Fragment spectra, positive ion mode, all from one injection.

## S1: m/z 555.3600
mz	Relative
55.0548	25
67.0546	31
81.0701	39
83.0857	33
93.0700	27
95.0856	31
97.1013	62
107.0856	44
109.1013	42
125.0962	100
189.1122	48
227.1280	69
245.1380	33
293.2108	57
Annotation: Fragments with one fitting formula: 109.1013 C8H13+, 107.0856 C8H11+, 97.1013 C7H13+, 95.0856 C7H11+, 93.0700 C7H9+, 83.0857 C6H11+, 81.0701 C6H9+, 67.0546 C5H7+, 55.0548 C4H7+. Formula: undetermined. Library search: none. Eluted at 4.7 min.

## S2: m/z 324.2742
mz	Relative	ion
57.0704	23	C4H9+
69.0702	4	C5H9+
71.0859	40	C5H11+
73.0651	4	C4H9O+
89.0598	100	C4H9O2+
95.0856	4
107.0703	7	C4H11O3+
133.0860	36
151.0966	5	C6H15O4+ loss of C10H23NO
165.0911	4
177.1123	9	C8H17O4+ loss of C8H21NO
195.1227	25	C8H19O5+ loss of C8H19N
201.1848	6
307.2474	37	C16H35O5+ loss of NH3
Annotation: [M+NH4]+ of C16H34O5; best candidate, uncertain: CCCCCCCCOCCOCCOCCOCCO. Eluted at 4.8 min.
Candidates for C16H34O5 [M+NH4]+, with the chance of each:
- CCCCCCCCOCCOCCOCCOCCO (65%)
- not listed (35%)

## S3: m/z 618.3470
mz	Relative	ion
81.0701	17	C6H9+
95.0856	15	C7H11+
97.1013	28	C7H13+
123.0805	49
125.0962	50
141.0910	14	C8H13O2+
153.0911	21	C9H13O2+
171.1017	12	C9H15O3+
187.0966	14	C9H15O4+
189.1122	45	C9H17O4+
227.1280	100	C12H19O4+
397.2225	22	C21H33O7+
413.2174	40	C21H33O8+
583.3117	18	C30H47O11+ loss of H2O + NH3
Annotation: Best ion formula, uncertain: C30H52NO12+. This ion alone may not settle the call. Eluted at 4.8 min.

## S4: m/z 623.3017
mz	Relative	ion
95.0855	10	C7H11+
97.1013	18	C7H13+
105.0700	14	C8H9+
107.0855	9	C8H11+
123.0418	10	C5H8NaO2+
123.0804	17
125.0962	25
189.1121	16	C9H17O4+
209.0786	75	C9H14NaO4+
211.0941	26	C9H16NaO4+
227.1279	25	C12H19O4+
435.1982	25	C21H32NaO8+ loss of C9H16O4
437.2143	20	C21H34NaO8+ loss of C9H14O4
623.3031	100	C30H48NaO12+ precursor
Annotation: Best ion formula, uncertain: C30H48NaO12+. Eluted at 4.8 min.

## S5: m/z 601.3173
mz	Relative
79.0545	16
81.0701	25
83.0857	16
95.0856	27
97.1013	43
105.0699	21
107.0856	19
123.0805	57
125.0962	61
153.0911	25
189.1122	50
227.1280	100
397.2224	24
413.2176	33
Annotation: Formula candidates: C37H45O7+, score 0.62; C28H50NaO12+, score 0.30. If right, neutral C37H44O7, [M+H]+. Assuming C37H45O7+: peaks explained: 397.2224 C21H33O7+, 227.1280 C12H19O4+, 189.1122 C9H17O4+, 153.0911 C9H13O2+, 107.0856 C8H11+, 105.0699 C8H9+, 97.1013 C7H13+, 95.0856 C7H11+, 83.0857 C6H11+, 81.0701 C6H9+, 79.0545 C6H7+. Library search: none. Eluted at 4.8 min.

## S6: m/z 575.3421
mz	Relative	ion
55.0548	18	C4H7+
83.0857	21	C6H11+
97.1013	73	C7H13+
107.0856	21	C8H11+
125.0962	100
143.1068	11	C8H15O2+
153.0911	15	C9H13O2+
171.1016	19	C9H15O3+
189.1122	84	C9H17O4+
227.1280	77	C12H19O4+
245.1384	20	C12H21O5+
369.2276	30	C20H33O6+
387.2382	36	C20H35O7+ loss of C9H16O4
415.2331	17	C21H35O8+ loss of C8H16O3
Annotation: Best ion formula, uncertain: C29H51O11+. Eluted at 4.8 min.

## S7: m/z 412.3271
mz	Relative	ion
57.0704	21	C4H9+
69.0703	6	C5H9+
71.0859	39	C5H11+
81.0701	7	C6H9+
89.0598	100	C4H9O2+
95.0856	6	C7H11+
99.0441	10	C5H7O2+
107.0855	7	C8H11+
125.0962	7
133.0860	44
177.1124	13	C8H17O4+
201.1846	11	C12H25O2+
283.1748	9	C12H27O7+ loss of C8H19N
395.3007	17	C20H43O7+ loss of NH3
Annotation: Ion C20H46NO7+, likely [M+NH4]+ of C20H42O7; structure open. This scan alone may not settle the call. Eluted at 4.8 min.
Candidates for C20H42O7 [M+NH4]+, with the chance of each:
- CCCCCCCCOCCOCCOCCOCCOCCOCCO (31%)
- not listed (69%)

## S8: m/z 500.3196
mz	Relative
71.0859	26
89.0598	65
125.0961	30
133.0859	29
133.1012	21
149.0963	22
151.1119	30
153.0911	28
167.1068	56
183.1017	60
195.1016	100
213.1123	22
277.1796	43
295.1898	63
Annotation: Fragments with one fitting formula: 89.0598 C4H9O2+, 71.0859 C5H11+. Possible markers: 89.0598 (polyethylene glycol unit). Formula candidates: C26H46NO8+, score 0.24. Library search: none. Eluted at 4.8 min.

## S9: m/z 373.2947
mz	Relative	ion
55.0548	29	C4H7+
57.0704	33	C4H9+
67.0546	33	C5H7+
69.0703	57	C5H9+
71.0858	35	C5H11+
81.0701	77	C6H9+
83.0857	54	C6H11+
93.0700	100	C7H9+
95.0856	79	C7H11+
97.1013	42	C7H13+
107.0855	32	C8H11+
109.1013	56	C8H13+
111.0806	30	C7H11O+
118.0499	56
Annotation: Tentatively the lipid MG 18:1;O (C21H40O5, [M+H]+). Eluted at 4.8 min.

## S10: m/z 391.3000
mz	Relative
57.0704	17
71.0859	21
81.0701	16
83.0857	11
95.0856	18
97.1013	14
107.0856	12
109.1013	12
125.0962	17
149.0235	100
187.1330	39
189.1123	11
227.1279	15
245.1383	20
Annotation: Fragments with one fitting formula: 109.1013 C8H13+, 107.0856 C8H11+, 97.1013 C7H13+, 95.0856 C7H11+, 83.0857 C6H11+, 81.0701 C6H9+, 71.0859 C5H11+, 57.0704 C4H9+. Formula: undetermined. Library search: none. Eluted at 4.8 min.

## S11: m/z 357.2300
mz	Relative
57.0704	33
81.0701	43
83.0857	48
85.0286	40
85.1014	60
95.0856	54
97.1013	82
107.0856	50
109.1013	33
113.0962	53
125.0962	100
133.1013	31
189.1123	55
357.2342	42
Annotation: Fragments with one fitting formula: 109.1013 C8H13+, 107.0856 C8H11+, 97.1013 C7H13+, 95.0856 C7H11+, 85.1014 C6H13+, 85.0286 C4H5O2+, 83.0857 C6H11+, 81.0701 C6H9+, 57.0704 C4H9+. Formula: undetermined. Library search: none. Eluted at 4.8 min.

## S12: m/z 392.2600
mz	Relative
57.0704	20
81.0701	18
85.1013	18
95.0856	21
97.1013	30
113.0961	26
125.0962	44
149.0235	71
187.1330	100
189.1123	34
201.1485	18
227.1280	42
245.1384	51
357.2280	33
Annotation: Fragments with one fitting formula: 97.1013 C7H13+, 95.0856 C7H11+, 85.1013 C6H13+, 81.0701 C6H9+, 57.0704 C4H9+. Formula: undetermined. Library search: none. Eluted at 4.8 min.

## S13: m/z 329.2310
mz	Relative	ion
55.0548	33	C4H7+
57.0704	88	C4H9+
60.0449	80
67.0546	40	C5H7+
69.0703	36	C5H9+
81.0702	53	C6H9+
83.0857	100	C6H11+
93.0700	54	C7H9+
95.0856	54	C7H11+
99.0442	37	C5H7O2+
109.1013	47	C8H13+
111.0805	44	C7H11O+
127.1119	39	C8H15O+
201.1484	48	C11H21O3+ loss of C5H13NaO2
Annotation: Ion C16H34NaO5+, likely [M+Na]+ of C16H34O5; structure open. This ion alone may not settle the call. Eluted at 4.8 min.

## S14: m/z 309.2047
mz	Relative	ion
67.0546	15	C5H7+
71.0859	21	C5H11+
81.0701	23	C6H9+
93.0700	22	C7H9+
95.0856	25	C7H11+
99.0805	17	C6H11O+
107.0856	22	C8H11+
109.1013	21	C8H13+
123.0806	17
151.1119	16	C10H15O+ loss of C8H14O3
193.1225	29	C12H17O2+ loss of C6H12O2
273.1846	16	C18H25O2+ loss of 2 H2O
291.1950	100	C18H27O3+ loss of H2O
309.2054	54	C18H29O4+ precursor
Annotation: Tentatively the lipid FA 18:4;O2 (C18H28O4, [M+H]+). Eluted at 4.8 min.

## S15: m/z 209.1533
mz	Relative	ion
69.0703	18	C5H9+ loss of C8H12O2
84.9599	19
85.0286	100	C4H5O2+ loss of C9H16
93.0700	9	C7H9+ loss of C6H12O2
99.0441	13	C5H7O2+ loss of C8H14
107.0856	9	C8H11+ loss of C5H10O2
109.1013	25	C8H13+ loss of C5H8O2
121.1013	8
123.0805	11
131.0856	8	C10H11+ loss of C3H10O2
133.1012	11
151.1120	11	C10H15O+ loss of C3H6O
173.1326	9	C13H17+ loss of 2 H2O
209.1536	14	C13H21O2+ precursor
Annotation: Ion C13H21O2+, likely [M+H]+ of C13H20O2; structure open. Eluted at 4.8 min.

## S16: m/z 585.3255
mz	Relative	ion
55.0548	19	C4H7+
67.0546	16	C5H7+
83.0857	24	C6H11+
93.0699	13	C7H9+
97.1013	76	C7H13+
107.0856	29	C8H11+
125.0962	100
153.0911	46	C9H13O2+
171.1018	18	C9H15O3+
189.1122	77	C9H17O4+
227.1280	71	C12H19O4+
245.1381	16	C12H21O5+
379.2117	13	C21H31O6+
397.2225	40	C21H33O7+ loss of C9H16O4
Annotation: Best ion formula, uncertain: C30H49O11+. Eluted at 4.8 min.

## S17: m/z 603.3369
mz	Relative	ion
55.0547	10	C4H7+
67.0546	9	C5H7+
83.0857	15	C6H11+
97.1012	52	C7H13+
107.0855	15	C8H11+
125.0961	75
153.0910	24	C9H13O2+
171.1016	16	C9H15O3+
189.1121	58	C9H17O4+
227.1279	100	C12H19O4+
245.1382	11	C12H21O5+
379.2117	8	C21H31O6+
397.2222	38	C21H33O7+
415.2329	41	C21H35O8+ loss of C9H16O4
Annotation: Best ion formula, uncertain: C30H51O12+. Eluted at 4.9 min.

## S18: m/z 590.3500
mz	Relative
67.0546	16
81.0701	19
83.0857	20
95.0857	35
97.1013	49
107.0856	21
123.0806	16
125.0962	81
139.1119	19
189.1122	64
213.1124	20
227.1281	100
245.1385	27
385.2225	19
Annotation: Fragments with one fitting formula: 107.0856 C8H11+, 97.1013 C7H13+, 95.0857 C7H11+, 83.0857 C6H11+, 81.0701 C6H9+, 67.0546 C5H7+. Formula candidates: C29H52NO11+, score 0.14. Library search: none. Eluted at 4.9 min.

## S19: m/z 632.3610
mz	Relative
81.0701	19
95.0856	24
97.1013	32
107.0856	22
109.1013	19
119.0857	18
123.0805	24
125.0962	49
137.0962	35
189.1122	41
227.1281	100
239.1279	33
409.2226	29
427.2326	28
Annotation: Fragments with one fitting formula: 119.0857 C9H11+, 109.1013 C8H13+, 107.0856 C8H11+, 97.1013 C7H13+, 95.0856 C7H11+, 81.0701 C6H9+. Formula candidates: C35H54NO7S+, score 0.12. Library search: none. Eluted at 4.9 min.

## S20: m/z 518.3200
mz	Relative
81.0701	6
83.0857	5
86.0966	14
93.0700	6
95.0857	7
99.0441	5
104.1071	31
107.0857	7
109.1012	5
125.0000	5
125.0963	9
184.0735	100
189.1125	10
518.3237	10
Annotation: Fragments with one fitting formula: 109.1012 C8H13+, 107.0857 C8H11+, 104.1071 C5H14NO+, 95.0857 C7H11+, 93.0700 C7H9+, 86.0966 C5H12N+, 81.0701 C6H9+. Possible markers: 104.1071 (choline). Formula candidates: C24H50NNaO7P+, score 0.39. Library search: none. Eluted at 4.9 min.

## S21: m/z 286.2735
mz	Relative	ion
56.0500	9	C3H6N+
57.0704	4	C4H9+
67.0546	6	C5H7+
69.0703	6	C5H9+
81.0701	8	C6H9+
83.0857	6	C6H11+
93.0700	4	C7H9+ loss of C10H27NO2
95.0856	9	C7H11+ loss of C10H25NO2
97.1013	4	C7H13+ loss of C10H23NO2
109.1013	4	C8H13+ loss of C9H23NO2
238.2531	16	C16H32N+ loss of CH4O2
250.2529	11	C17H32N+ loss of 2 H2O
268.2634	100	C17H34NO+ loss of H2O
269.2667	7
Annotation: Ion C17H36NO2+, likely [M+H]+ of C17H35NO2; structure open. Eluted at 4.9 min.

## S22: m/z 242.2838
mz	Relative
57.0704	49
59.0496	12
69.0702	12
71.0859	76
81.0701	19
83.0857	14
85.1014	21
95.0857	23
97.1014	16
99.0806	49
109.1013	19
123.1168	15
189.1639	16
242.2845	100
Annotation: The ion is C16H36N+. Eluted at 4.9 min.

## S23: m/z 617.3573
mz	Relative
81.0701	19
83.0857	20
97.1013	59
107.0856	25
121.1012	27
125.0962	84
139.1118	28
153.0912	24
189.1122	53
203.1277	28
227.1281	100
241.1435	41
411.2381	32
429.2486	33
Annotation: Fragments with one fitting formula: 107.0856 C8H11+, 97.1013 C7H13+, 83.0857 C6H11+, 81.0701 C6H9+. Formula: undetermined. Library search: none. Eluted at 4.9 min.

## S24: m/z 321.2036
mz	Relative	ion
60.0448	44
69.0703	23	C5H9+
81.0701	39	C6H9+
88.0395	26
93.0699	27	C7H9+
95.0856	34	C7H11+
107.0856	32	C8H11+
109.0649	22	C7H9O+
109.1014	33	C8H13+
119.0855	23	C9H11+
121.1011	29
125.0962	23
303.1945	24	C17H28NaO3+ loss of H2O
321.2039	100	C17H30NaO4+ precursor
Annotation: The ion is C17H30NaO4+. This ion alone may not settle the call. Eluted at 4.9 min.

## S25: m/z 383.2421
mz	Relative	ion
67.0546	5	C5H7+
71.0859	6	C5H11+
81.0701	6	C6H9+
93.0699	4
99.0805	5	C6H11O+
107.0855	6	C8H11+
109.1012	5	C8H13+
125.0962	4
165.0911	10	C10H13O2+
193.1224	100	C12H17O2+ loss of C9H18O4
194.1257	4
291.1949	17	C18H27O3+ loss of C3H8O3
365.2325	7	C21H33O5+ loss of H2O
383.2408	16	C21H35O6+ precursor
Annotation: Best ion formula, uncertain: C21H35O6+. This scan alone may not settle the call. Eluted at 5.0 min.

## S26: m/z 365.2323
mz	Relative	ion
67.0547	6	C5H7+
71.0859	10	C5H11+
81.0701	8	C6H9+
93.0701	7	C7H9+
95.0857	6	C7H11+
99.0441	6	C5H7O2+
99.0806	9	C6H11O+
107.0856	9	C8H11+
109.1013	7	C8H13+
135.0806	7
165.0912	15	C10H13O2+
193.1225	100	C12H17O2+ loss of C9H16O3
291.1951	14	C18H27O3+ loss of C3H6O2
365.2315	19	C21H33O5+ precursor
Annotation: Ion C21H33O5+, likely [M+H]+ of C21H32O5; structure open. This scan alone may not settle the call. Eluted at 5.0 min.
Candidates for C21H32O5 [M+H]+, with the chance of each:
- CC(C)=CCC(O)C1(O)C(O)=C(C(=O)CC(C)C)C(=O)C1CC=C(C)C (20%)
- CCC(C)C(=O)C1=C(O)C(O)(C(O)CC=C(C)C)C(CC=C(C)C)C1=O (10%)
- CC(C)=CCC1=C(O)C(O)(CCC(C)C)C(=O)C(C(=O)CC(C)C)=C1O (3%)
- not listed (67%)

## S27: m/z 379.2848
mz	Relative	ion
57.0704	42	C4H9+
93.0700	29	C7H9+
95.0856	36	C7H11+
97.1013	30	C7H13+
107.0856	47	C8H11+
109.1012	36	C8H13+
121.1013	37
125.0962	100
127.1118	42	C8H15O+
149.1327	30	C11H17+
201.1483	46	C11H21O3+ loss of C12H18O
209.1173	32	C12H17O3+ loss of C11H22O
343.2484	68
344.2523	28
Annotation: Best ion formula, uncertain: C23H39O4+. Eluted at 5.0 min.

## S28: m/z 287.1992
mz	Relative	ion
60.0449	12
69.0703	15	C5H9+
81.0701	19	C6H9+
85.0649	14	C5H9O+
95.0856	26	C7H11+ loss of C12H16O2
109.1013	15	C8H13+ loss of C11H14O2
171.0806	38	C12H11O+ loss of C7H16O
213.1277	61	C15H17O+ loss of C4H10O
227.1435	49	C16H19O+ loss of C3H8O
268.2635	41
269.1899	32	C19H25O+ loss of H2O
269.2672	14
270.2798	13
287.2003	100	C19H27O2+ precursor
Annotation: Ion C19H27O2+, likely [M+H]+ of C19H26O2; structure open. Eluted at 5.0 min.
Candidates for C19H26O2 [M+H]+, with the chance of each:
- 1,12-dihydroxy-20-norabieta-5(10),8,11,13-tetraene, CC(C)c1cc2c(cc1O)C1=C(CC2)C(C)(C)CCC1O (9%)
- COc1cc2c(cc1C(C)C)C=C1C(C)(O)CCCC12C (4%)
- not listed (87%)

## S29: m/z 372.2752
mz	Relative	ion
55.0548	10	C4H7+
57.0704	33	C4H9+
67.0546	8	C5H7+
81.0701	7	C6H9+
83.0857	12	C6H11+
91.0543	15	C7H7+
93.0700	100	C7H9+
97.1013	23	C7H13+
107.0857	10	C8H11+
109.1013	9	C8H13+
111.0805	28	C7H11O+
125.0962	29
127.1118	13	C8H15O+
189.1123	15	C9H17O4+ loss of C11H21NO
Annotation: Ion C20H38NO5+, likely [M+NH4]+ of C20H34O5; structure open. Eluted at 5.0 min.

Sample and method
Sample origin: Homo sapiens
Instrument: Q Exactive
Sample: extract: ethanol-water (9:1); method: C18 positive ESI, Q Exactive; clinical group: healthy; material: vagina
Title: Amerindians UrbanizationGradient
Repository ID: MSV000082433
